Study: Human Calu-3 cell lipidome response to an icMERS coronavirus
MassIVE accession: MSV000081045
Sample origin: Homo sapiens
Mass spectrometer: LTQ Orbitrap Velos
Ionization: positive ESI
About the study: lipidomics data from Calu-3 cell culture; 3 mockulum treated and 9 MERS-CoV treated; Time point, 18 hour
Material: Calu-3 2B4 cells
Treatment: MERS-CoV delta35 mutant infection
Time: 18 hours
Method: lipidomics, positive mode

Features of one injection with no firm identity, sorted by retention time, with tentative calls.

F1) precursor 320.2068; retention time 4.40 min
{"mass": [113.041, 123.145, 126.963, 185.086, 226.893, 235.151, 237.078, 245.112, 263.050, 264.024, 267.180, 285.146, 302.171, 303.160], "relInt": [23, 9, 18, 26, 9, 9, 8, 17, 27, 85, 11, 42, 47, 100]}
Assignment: Best ion formula, uncertain: C15H30NO6+. This scan alone may not settle the call. Some main peaks are unassigned, so the spectrum may be mixed.

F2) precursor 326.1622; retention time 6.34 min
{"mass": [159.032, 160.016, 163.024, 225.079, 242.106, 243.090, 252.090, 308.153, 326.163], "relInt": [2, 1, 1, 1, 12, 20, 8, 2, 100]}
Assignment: Reads as metal adduct ion. Estimated probability 0.62.

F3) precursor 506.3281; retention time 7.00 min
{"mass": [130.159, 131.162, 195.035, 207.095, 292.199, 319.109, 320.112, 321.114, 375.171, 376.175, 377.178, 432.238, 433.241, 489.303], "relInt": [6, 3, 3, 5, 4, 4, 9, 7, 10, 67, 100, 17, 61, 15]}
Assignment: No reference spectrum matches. No formula scored well. Losses from the precursor: NH3 to 489.303. By mass alone: 130.159 C8H20N+.

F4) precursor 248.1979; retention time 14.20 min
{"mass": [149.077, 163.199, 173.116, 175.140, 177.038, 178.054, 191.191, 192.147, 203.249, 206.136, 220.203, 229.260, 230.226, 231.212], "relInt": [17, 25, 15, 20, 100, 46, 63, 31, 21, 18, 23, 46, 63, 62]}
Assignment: Best ion formula, uncertain: C14H27NNaO+. Another ion of the same compound would help confirm this. Some main peaks are unassigned, so the spectrum may be mixed.

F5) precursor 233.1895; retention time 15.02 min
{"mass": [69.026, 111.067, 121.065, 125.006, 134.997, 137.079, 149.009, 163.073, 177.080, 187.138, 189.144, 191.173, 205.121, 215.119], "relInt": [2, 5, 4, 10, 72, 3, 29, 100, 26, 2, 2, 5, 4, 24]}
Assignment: Ion formula C16H25O+; adduct and structure open. This scan alone may not settle the call. Some main peaks are unassigned, so the spectrum may be mixed.

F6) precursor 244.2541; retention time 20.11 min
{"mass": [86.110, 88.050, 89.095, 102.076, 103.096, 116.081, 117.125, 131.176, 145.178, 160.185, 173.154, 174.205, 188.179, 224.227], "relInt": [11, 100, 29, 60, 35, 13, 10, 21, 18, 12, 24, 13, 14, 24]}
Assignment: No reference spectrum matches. No formula scored well.

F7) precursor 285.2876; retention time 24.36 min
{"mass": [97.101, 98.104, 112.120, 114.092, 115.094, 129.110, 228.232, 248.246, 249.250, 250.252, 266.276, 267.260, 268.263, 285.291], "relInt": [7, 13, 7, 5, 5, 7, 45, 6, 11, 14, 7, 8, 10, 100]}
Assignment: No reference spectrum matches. No formula scored well. Losses from the precursor: NH3 to 268.263, H2O + NH3 to 250.252.

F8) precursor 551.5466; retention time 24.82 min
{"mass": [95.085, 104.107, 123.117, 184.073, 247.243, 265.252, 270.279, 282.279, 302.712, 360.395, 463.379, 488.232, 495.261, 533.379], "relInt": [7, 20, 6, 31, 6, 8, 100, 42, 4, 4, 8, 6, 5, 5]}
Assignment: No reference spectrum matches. No formula scored well. By mass alone: 123.117 C9H15+, 104.107 C5H14NO+. Possible markers: 104.107 (choline).

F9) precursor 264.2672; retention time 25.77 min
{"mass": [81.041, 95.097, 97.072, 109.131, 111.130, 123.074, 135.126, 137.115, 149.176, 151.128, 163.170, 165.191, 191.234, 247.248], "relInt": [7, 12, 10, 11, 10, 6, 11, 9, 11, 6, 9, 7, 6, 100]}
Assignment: Best ion formula, uncertain: C18H34N+. Another ion of the same compound would help confirm this. Some main peaks are unassigned, so the spectrum may be mixed.

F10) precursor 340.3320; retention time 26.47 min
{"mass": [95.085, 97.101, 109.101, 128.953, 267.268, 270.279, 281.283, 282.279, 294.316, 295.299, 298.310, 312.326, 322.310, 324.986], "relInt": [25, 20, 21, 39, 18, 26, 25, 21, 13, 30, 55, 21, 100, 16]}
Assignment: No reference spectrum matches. No formula scored well. By mass alone: 109.101 C8H13+, 97.101 C7H13+, 95.085 C7H11+.

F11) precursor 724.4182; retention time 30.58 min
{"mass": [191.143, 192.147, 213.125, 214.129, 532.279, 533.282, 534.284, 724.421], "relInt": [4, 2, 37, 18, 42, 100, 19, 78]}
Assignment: Best ion formula, uncertain: C42H57N3NaO6+. The selected precursor is its M+2 isotope peak.

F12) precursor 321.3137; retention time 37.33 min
{"mass": [95.085, 97.101, 109.101, 111.117, 121.101, 123.117, 135.117, 147.021, 149.133, 175.016, 223.052, 241.063, 303.305, 321.315], "relInt": [8, 10, 7, 7, 4, 5, 5, 4, 4, 4, 14, 4, 21, 100], "label": ["C7H11+", "C7H13+", "C8H13+", "C8H15+", "C9H13+", "C9H15+", "C10H15+", "", "C11H17+", "", "", "", "C22H39+ (H2O lost)", "C22H41O+ precursor"]}
Assignment: Ion C22H41O+, likely [M+H-H2O]+ of C22H42O2; structure open. Estimated probability 0.74.

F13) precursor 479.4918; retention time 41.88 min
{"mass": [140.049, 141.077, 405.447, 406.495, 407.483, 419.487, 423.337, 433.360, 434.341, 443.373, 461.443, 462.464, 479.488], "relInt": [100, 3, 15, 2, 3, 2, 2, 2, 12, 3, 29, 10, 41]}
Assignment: Best ion formula, uncertain: C31H63N2O+.

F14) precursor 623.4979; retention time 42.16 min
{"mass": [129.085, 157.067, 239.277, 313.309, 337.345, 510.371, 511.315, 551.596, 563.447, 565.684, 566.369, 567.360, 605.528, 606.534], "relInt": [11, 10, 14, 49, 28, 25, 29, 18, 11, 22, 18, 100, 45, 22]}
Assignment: Ion formula C41H67O4+; adduct and structure open. This scan alone may not settle the call. Some main peaks are unassigned, so the spectrum may be mixed.

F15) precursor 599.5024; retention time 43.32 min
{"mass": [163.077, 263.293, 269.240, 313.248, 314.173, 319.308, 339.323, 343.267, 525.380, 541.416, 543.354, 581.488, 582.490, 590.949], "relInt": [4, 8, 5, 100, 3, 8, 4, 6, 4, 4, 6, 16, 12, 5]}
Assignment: Best ion formula, uncertain: C39H67O4+. This scan alone may not settle the call. Some main peaks are unassigned, so the spectrum may be mixed.
